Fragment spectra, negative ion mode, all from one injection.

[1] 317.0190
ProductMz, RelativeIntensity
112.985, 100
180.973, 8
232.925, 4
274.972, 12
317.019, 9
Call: Reads as inorganic or metal-containing ion. (p = 0.65) The spectrum may be mixed. RT 0.9 min. Energy setting: 25.

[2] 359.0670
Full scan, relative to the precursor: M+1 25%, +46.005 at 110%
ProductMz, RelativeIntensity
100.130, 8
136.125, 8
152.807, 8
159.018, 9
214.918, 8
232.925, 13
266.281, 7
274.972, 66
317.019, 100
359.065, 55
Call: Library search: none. Tentative formulas, best first: C19H20BrO2- (score 0.25, explains 56%); C13H16N2O8P- (score 0.10, explains 55%). Precursor loses C3H6 to 317.019. RT 1.0 min. Energy setting: 25.

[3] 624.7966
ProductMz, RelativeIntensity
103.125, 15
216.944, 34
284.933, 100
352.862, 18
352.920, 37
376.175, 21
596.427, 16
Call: Reads as inorganic or metal-containing ion. (p = 0.80). RT 0.3 min. Energy setting: 25.

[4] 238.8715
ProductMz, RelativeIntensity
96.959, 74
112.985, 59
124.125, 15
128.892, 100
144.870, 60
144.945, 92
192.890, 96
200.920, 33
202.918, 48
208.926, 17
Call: Reads as inorganic or metal-containing ion. (p = 0.65) The spectrum may be mixed. RT 0.8 min. Energy setting: 25.

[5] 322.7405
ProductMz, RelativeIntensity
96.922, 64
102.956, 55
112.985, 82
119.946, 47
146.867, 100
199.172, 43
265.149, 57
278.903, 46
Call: Reads as inorganic or metal-containing ion. (p = 0.65). RT 0.8 min. Energy setting: 25.

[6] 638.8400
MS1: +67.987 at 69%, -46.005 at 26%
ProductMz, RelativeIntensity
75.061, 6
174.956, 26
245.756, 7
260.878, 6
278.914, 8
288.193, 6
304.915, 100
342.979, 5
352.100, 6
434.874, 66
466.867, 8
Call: Reads as inorganic or metal-containing ion. (p = 0.80). RT 0.5 min. Energy setting: 25.

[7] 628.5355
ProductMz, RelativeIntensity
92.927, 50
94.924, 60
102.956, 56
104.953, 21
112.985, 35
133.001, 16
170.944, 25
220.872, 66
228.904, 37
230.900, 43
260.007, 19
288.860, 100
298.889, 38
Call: Reads as inorganic or metal-containing ion. (p = 0.65). RT 0.8 min. Energy setting: 25.

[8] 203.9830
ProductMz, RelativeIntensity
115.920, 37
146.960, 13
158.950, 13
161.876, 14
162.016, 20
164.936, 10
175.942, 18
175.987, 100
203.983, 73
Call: Reads as inorganic or metal-containing ion. (p = 0.65). RT 1.2 min. Energy setting: 25.

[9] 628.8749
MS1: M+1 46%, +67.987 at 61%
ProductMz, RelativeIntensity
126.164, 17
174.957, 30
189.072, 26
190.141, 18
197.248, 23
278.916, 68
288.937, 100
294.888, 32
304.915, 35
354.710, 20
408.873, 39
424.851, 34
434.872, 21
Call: Reads as inorganic or metal-containing ion. (p = 0.65). RT 0.6 min. Energy setting: 25.

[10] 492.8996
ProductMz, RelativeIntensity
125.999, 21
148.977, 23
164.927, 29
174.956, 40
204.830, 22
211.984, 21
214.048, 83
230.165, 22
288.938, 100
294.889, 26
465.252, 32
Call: Reads as inorganic or metal-containing ion. (p = 0.65) The spectrum may be mixed. RT 1.5 min. Energy setting: 25.

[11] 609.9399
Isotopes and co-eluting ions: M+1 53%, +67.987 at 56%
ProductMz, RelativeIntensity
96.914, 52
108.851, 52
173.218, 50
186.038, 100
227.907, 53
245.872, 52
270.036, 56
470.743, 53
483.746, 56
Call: Reads as inorganic or metal-containing ion. (p = 0.65). RT 1.0 min. Energy setting: 25.

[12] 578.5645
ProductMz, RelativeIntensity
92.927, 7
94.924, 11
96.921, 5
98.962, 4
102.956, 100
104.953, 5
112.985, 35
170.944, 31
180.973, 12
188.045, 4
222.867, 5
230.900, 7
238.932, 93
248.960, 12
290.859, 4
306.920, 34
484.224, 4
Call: Reads as inorganic or metal-containing ion. (p = 0.65). RT 0.8 min. Energy setting: 25.

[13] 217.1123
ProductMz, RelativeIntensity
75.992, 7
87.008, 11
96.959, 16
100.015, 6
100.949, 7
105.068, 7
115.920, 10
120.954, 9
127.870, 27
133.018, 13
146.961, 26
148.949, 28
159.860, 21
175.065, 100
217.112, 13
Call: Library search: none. No formula scored well. Precursor loses C3H6 to 175.065. RT 1.5 min. Energy setting: 25.

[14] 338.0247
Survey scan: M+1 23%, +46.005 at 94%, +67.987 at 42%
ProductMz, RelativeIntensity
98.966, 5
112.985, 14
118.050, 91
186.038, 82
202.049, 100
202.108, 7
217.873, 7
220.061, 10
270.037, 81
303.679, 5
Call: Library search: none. No formula scored well. RT 0.9 min. Energy setting: 25.

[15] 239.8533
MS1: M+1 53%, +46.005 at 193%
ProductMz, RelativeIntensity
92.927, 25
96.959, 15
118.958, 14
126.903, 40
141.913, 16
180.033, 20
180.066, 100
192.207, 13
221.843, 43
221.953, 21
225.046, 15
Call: Reads as inorganic or metal-containing ion. (p = 0.65). RT 0.8 min. Energy setting: 25.

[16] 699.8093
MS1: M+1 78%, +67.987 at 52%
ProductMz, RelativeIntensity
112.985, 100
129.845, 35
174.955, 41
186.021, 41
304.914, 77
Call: Reads as inorganic or metal-containing ion. (p = 0.65). RT 0.6 min. Energy setting: 25.

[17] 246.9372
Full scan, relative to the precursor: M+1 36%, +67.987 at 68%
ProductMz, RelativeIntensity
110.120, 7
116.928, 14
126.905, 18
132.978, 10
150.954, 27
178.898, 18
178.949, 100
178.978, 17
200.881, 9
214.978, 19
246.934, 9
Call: Reads as inorganic or metal-containing ion. (p = 0.80). RT 0.4 min. Energy setting: 25.

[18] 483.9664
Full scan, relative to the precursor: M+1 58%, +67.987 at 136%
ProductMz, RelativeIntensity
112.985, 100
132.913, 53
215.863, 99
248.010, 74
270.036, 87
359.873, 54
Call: Reads as inorganic or metal-containing ion. (p = 0.65). RT 1.0 min. Energy setting: 25.

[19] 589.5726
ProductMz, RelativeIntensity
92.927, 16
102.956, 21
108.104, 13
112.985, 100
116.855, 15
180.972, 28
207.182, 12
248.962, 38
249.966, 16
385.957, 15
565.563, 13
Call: Reads as inorganic or metal-containing ion. (p = 0.65). RT 0.9 min. Energy setting: 25.

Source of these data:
Organism or sample type: Homo sapiens
Mass spectrometer: ABI Sciex 6600 TripleTOF
Strain: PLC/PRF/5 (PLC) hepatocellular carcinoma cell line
Genotype: circLARP2 knockout
Material: Cultured cells
Run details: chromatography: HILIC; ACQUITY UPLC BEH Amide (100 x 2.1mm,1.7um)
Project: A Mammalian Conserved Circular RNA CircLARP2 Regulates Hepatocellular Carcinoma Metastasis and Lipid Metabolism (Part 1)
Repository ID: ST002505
